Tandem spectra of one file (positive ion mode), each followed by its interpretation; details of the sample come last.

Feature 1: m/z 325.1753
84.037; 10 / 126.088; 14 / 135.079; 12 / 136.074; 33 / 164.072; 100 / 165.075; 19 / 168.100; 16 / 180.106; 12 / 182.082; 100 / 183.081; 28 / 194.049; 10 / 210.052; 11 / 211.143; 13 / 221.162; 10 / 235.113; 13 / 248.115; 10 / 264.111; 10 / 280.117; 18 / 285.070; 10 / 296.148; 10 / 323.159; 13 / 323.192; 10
Tentative composition C16H25N2O5+. A better scan would help confirm this. Observed at 2.7 min.

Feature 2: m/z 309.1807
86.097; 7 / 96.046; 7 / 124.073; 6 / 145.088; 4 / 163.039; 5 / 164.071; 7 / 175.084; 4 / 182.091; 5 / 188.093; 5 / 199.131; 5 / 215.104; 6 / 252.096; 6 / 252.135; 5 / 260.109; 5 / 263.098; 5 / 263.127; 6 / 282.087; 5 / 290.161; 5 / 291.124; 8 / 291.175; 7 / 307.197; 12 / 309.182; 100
Tentative composition C16H25N2O4+. A better scan would help confirm this. Observed at 2.7 min.

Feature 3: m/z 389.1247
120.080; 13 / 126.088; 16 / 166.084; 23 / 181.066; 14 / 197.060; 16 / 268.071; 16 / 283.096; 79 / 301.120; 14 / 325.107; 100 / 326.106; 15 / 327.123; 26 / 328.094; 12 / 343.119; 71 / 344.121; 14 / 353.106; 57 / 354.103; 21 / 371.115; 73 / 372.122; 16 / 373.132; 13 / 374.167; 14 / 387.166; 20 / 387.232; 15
Precursor loses CH2O2 to 343.119, CH2O2 + H2O to 325.107. By mass alone: 120.080 C8H10N+. No formula scored well. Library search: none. Observed at 2.7 min.

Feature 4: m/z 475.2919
86.096; 5 C5H12N+ / 98.100; 5 / 120.077; 14 / 123.081; 5 / 136.075; 7 C8H10NO+ / 163.071; 6 C5H11N2O4+ / 182.081; 8 C9H12NO3+ / 187.086; 5 C11H11N2O+ / 188.032; 6 / 201.104; 7 / 205.088; 6 / 219.150; 18 / 220.132; 5 C13H18NO2+ / 220.156; 5 / 229.154; 100 C11H21N2O3+ / 230.160; 12 / 247.145; 6 / 317.166; 5 / 376.227; 11 / 438.808; 5 / 472.239; 5 / 473.298; 5
Tentative composition C25H39N4O5+. Observed at 2.7 min.

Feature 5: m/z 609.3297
86.096; 10 C5H12N+ / 120.083; 7 / 134.093; 12 C4H12N3O2+ / 166.085; 9 C9H12NO2+ / 211.123; 25 C14H15N2+ / 215.138; 8 C10H19N2O3+ / 223.123; 8 C15H15N2+ / 224.131; 10 / 225.139; 13 C15H17N2+ / 239.151; 10 C13H21NO3+• / 285.156; 23 / 319.185; 9 C14H27N2O6+ / 343.165; 100 C19H23N2O4+ / 344.172; 45 C19H24N2O4+• / 345.184; 39 C24H25O2+ / 346.186; 15 / 470.263; 16 C26H36N3O5+ / 484.251; 11 / 486.258; 13 C26H36N3O6+ / 606.346; 8 / 607.311; 11 / 609.323; 51 C33H45N4O7+ precursor
Ion C33H45N4O7+, likely [M+H]+ of C33H44N4O7; structure open. A better scan would help confirm this. Observed at 2.7 min.

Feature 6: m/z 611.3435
87.040; 7 / 89.059; 12 / 120.081; 6 C8H10N+ / 133.082; 13 / 136.074; 8 C6H8N4+• / 166.083; 7 / 177.109; 7 / 211.122; 12 C14H15N2+ / 218.079; 8 C12H12NO3+ / 225.134; 7 C10H17N4O2+ / 331.170; 6 C23H23O2+ / 343.165; 32 C19H23N2O4+ / 344.170; 23 C16H26NO7+ / 345.181; 43 C19H25N2O4+ / 346.183; 8 / 469.266; 6 / 470.271; 10 C22H38N4O7+• / 475.161; 7 / 486.260; 7 / 608.320; 6 / 609.326; 74 / 611.340; 100 C33H47N4O7+ precursor
Ion C33H47N4O7+, likely [M+H]+ of C33H46N4O7; structure open. A better scan would help confirm this. Observed at 2.7 min.

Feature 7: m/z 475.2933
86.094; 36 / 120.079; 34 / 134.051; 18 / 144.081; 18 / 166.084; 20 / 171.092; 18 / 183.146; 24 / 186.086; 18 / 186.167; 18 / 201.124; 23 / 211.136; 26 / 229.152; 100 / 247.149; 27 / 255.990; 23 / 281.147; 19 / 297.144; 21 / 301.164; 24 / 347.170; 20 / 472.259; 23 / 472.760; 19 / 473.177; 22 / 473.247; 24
Tentative composition C25H39N4O5+. A better scan would help confirm this. Observed at 2.7 min.

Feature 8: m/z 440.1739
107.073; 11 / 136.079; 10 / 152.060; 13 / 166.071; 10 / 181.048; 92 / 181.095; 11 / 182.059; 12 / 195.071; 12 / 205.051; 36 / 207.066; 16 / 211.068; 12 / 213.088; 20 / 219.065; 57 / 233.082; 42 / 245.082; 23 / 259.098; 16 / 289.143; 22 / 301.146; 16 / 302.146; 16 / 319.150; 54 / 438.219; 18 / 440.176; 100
No formula scored well. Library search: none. Observed at 2.7 min.

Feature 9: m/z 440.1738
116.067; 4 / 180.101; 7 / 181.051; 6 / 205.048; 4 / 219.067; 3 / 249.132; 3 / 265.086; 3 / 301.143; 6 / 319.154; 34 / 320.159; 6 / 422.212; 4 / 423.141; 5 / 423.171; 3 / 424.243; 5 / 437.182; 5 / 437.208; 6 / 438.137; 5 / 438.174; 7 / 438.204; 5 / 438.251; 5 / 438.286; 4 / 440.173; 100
Precursor loses C12H20O10 to 116.067. Candidate ion formulas, none certain: C21H30NO7S+, score 0.10. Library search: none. Observed at 2.8 min.

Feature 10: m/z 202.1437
75.026; 13 / 86.096; 100 C5H12N+ / 117.935; 6 / 118.077; 12 C9H10+• / 118.093; 11 / 132.102; 76 C6H14NO2+ (loss of C4H6O) / 133.105; 14 / 134.113; 9 / 141.143; 5 / 146.122; 13 / 153.953; 7 / 156.139; 25 / 165.092; 8 / 200.140; 11
Ion C10H20NO3+, likely [M+H]+ of C10H19NO3; structure open. A better scan would help confirm this. Observed at 2.8 min.

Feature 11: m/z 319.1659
106.062; 26 / 108.081; 19 C7H10N+ / 116.081; 9 / 130.062; 14 / 134.058; 62 / 134.096; 10 C9H12N+ / 135.064; 24 / 138.053; 9 / 148.076; 100 C9H10NO+ / 149.079; 26 / 150.094; 14 / 166.087; 67 / 167.089; 31 / 176.068; 30 / 190.089; 21 / 194.081; 86 C10H12NO3+ / 195.085; 23 / 215.138; 17 C10H19N2O3+ / 257.092; 9 C14H13N2O3+ (loss of C3H10O) / 273.155; 17 / 291.175; 12 / 301.152; 26 C17H21N2O3+ (loss of H2O)
Tentative composition C17H23N2O4+. Observed at 2.8 min.

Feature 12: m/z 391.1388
86.093; 10 / 153.061; 6 / 179.086; 6 / 182.057; 7 / 183.078; 9 / 185.058; 6 C12H9O2+ / 201.085; 6 / 211.080; 11 C7H15O7+ / 226.054; 5 / 238.062; 9 / 251.065; 7 / 253.086; 26 C16H13O3+ / 264.081; 7 / 271.096; 36 C16H15O4+ / 281.081; 24 C17H13O4+ / 282.086; 10 / 295.089; 6 / 310.135; 6 / 313.107; 47 C18H17O5+ (loss of C2H6O3) / 355.118; 100 C20H19O6+ (loss of 2 H2O) / 356.126; 15 C20H20O6+• / 363.199; 6
Ion C20H23O8+, likely [M+H]+ of C20H22O8; structure open. Observed at 2.8 min.

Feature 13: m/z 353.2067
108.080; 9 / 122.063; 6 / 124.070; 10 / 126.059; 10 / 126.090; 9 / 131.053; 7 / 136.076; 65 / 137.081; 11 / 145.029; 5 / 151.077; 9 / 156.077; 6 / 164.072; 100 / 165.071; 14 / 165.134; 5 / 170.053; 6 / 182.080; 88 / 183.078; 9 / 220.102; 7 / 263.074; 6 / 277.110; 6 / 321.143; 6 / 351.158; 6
Tentative composition C18H29N2O5+. Observed at 2.9 min.

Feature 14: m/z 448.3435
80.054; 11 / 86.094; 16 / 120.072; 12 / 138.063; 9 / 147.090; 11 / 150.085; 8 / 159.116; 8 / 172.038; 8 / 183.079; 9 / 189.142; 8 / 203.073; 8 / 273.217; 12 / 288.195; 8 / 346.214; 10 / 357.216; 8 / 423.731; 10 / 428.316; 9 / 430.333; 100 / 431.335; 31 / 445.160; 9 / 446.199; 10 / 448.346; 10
The ion is C27H46NO4+. A better scan would help confirm this. Observed at 2.9 min.

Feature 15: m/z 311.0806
93.055; 8 C3H9O3+ / 108.043; 40 C6H6NO+ / 154.061; 5 C6H8N3O2+ / 155.067; 14 / 156.009; 39 C4H4N4OS+• / 156.076; 57 C6H10N3O2+ / 157.013; 8 / 157.080; 5 / 158.099; 6 / 159.104; 6 C11H13N+• / 173.057; 12 C9H7N3O+• / 177.035; 5 / 193.128; 5 / 206.101; 5 / 209.003; 5 / 210.076; 5 C10H12NO4+ / 219.195; 5 / 245.110; 8 / 246.121; 4 / 295.104; 6 / 309.129; 6 / 311.081; 100 C12H15N4O4S+ precursor
[M+H]+ of C12H14N4O4S; best candidate, uncertain: Sulfadimethoxine, COc1cc(NS(=O)(=O)c2ccc(N)cc2)nc(OC)n1. Observed at 2.9 min.
Possible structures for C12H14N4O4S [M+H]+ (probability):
- 0.64 Sulfadimethoxine, COc1cc(NS(=O)(=O)c2ccc(N)cc2)nc(OC)n1
- 0.24 Sulfadoxine, COc1ncnc(NS(=O)(=O)c2ccc(N)cc2)c1OC
- 0.09 sulphamoprine, COc1cc(OC)nc(NS(=O)(=O)c2ccc(N)cc2)n1
- 0.03 not listed

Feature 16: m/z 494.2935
396.325; 54 C27H42NO+ (loss of H2O4S) / 397.328; 16 / 414.336; 100 C27H44NO2+ (loss of SO3) / 415.338; 22 / 494.294; 43 C27H44NO5S+ precursor
Ion C27H44NO5S+, likely [M+H]+ of C27H43NO5S; structure open. Observed at 2.9 min.

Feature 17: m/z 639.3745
197.104; 6 / 210.113; 7 / 211.122; 26 C14H15N2+ / 212.128; 6 / 225.139; 8 C15H17N2+ / 269.129; 11 C16H17N2O2+ / 283.143; 9 C17H19N2O2+ / 285.158; 19 C17H21N2O2+ / 301.151; 12 / 329.147; 9 C18H21N2O4+ / 330.152; 6 C15H24NO7+ / 343.162; 20 / 344.171; 61 / 345.176; 14 / 466.234; 12 C26H32N3O5+ / 467.241; 6 C28H35O6+ / 468.248; 100 C26H34N3O5+ / 469.254; 22 / 591.319; 15 C33H43N4O6+ (loss of C2H8O) / 593.331; 81 C33H45N4O6+ (loss of C2H6O) / 594.340; 23 / 639.384; 11
Ion C35H51N4O7+, likely [M+H]+ of C35H50N4O7; structure open. A better scan would help confirm this. Observed at 2.9 min.

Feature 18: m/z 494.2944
396.327; 46 C27H42NO+ (loss of H2O4S) / 397.331; 10 / 414.337; 100 C27H44NO2+ (loss of SO3) / 415.340; 27 / 416.343; 4 / 494.295; 98 C27H44NO5S+ precursor
Ion C27H44NO5S+, likely [M+H]+ of C27H43NO5S; structure open. Observed at 2.9 min.

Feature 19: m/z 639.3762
180.103; 7 / 210.112; 7 C11H16NO3+ / 211.123; 26 C14H15N2+ / 212.128; 8 / 225.138; 14 C15H17N2+ / 269.129; 12 C16H17N2O2+ / 270.134; 9 C13H20NO5+ / 271.142; 7 C16H19N2O2+ / 285.158; 25 C17H21N2O2+ / 301.153; 24 C17H21N2O3+ / 329.145; 10 C13H21N4O6+ / 343.164; 38 C19H23N2O4+ / 344.171; 89 C19H24N2O4+• / 345.176; 16 / 466.234; 7 C26H32N3O5+ / 468.248; 100 C26H34N3O5+ / 469.253; 23 / 591.315; 8 C33H43N4O6+ (loss of C2H8O) / 593.334; 99 C33H45N4O6+ (loss of C2H6O) / 594.335; 31 / 595.344; 8 C33H47N4O6+ (loss of C2H4O) / 639.375; 21 C35H51N4O7+ precursor
Ion C35H51N4O7+, likely [M+H]+ of C35H50N4O7; structure open. A better scan would help confirm this. Observed at 2.9 min.

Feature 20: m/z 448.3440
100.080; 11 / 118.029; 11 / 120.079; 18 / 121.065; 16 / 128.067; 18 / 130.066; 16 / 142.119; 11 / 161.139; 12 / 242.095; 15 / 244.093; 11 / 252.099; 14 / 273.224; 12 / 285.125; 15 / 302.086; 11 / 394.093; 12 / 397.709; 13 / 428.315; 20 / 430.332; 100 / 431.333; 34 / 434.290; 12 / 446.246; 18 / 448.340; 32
The ion is C27H46NO4+. A better scan would help confirm this. Observed at 2.9 min.

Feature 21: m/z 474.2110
178.076; 29 C14H10+• / 179.083; 24 / 181.094; 8 C7H14N2NaO2+ / 190.065; 17 C14H8N+ / 191.066; 13 C9H12NaO3+ / 192.072; 11 / 207.092; 77 C14H11N2+ / 208.094; 9 / 272.140; 7 C18H19NNa+ / 300.148; 52 C20H18N3+ / 301.148; 15 C13H20N5NaO2+• / 328.154; 32 / 329.156; 12 / 346.150; 12 / 374.166; 15 / 380.330; 43 / 381.338; 12 / 398.339; 25 / 446.206; 37 / 447.159; 8 / 456.200; 14 C24H27N5NaO3+ (loss of H2O) / 474.210; 100
[M+Na]+ of C24H29N5O4; best candidate, uncertain: Valeryl-4-hydroxyvalsartan, CC(O)CCC(=O)N(Cc1ccc(-c2ccccc2-c2nn[nH]n2)cc1)C(C(=O)O)C(C)C. Observed at 3.0 min.
Possible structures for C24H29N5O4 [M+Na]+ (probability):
- 0.70 Valeryl-4-hydroxyvalsartan, CC(O)CCC(=O)N(Cc1ccc(-c2ccccc2-c2nn[nH]n2)cc1)C(C(=O)O)C(C)C
- 0.30 not listed

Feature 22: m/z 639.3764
211.122; 28 C14H15N2+ / 225.135; 11 / 269.129; 18 / 271.141; 13 C16H19N2O2+ / 285.161; 25 / 301.154; 39 C17H21N2O3+ / 303.167; 9 / 331.179; 9 C22H23N2O+ / 343.165; 25 C19H23N2O4+ / 344.172; 83 C19H24N2O4+• / 345.173; 21 / 346.182; 9 / 466.231; 25 C26H32N3O5+ / 467.242; 11 C28H35O6+ / 468.248; 94 C26H34N3O5+ / 469.249; 19 / 591.323; 25 / 592.312; 13 C34H44N2O7+• / 593.333; 100 C33H45N4O6+ (loss of C2H6O) / 594.332; 26 / 595.345; 10 C33H47N4O6+ (loss of C2H4O) / 639.371; 16 C35H51N4O7+ precursor
Ion C35H51N4O7+, likely [M+H]+ of C35H50N4O7; structure open. A better scan would help confirm this. Observed at 3.0 min.

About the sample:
Sample origin: Homo sapiens
Mass spectrometer: maXis
Material: feces
Method: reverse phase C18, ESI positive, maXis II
Clinical group: liver cirrhosis
Extract: methanol-water (1:1)
Data set: twin study
Keywords: fecal, NAFLD, twins
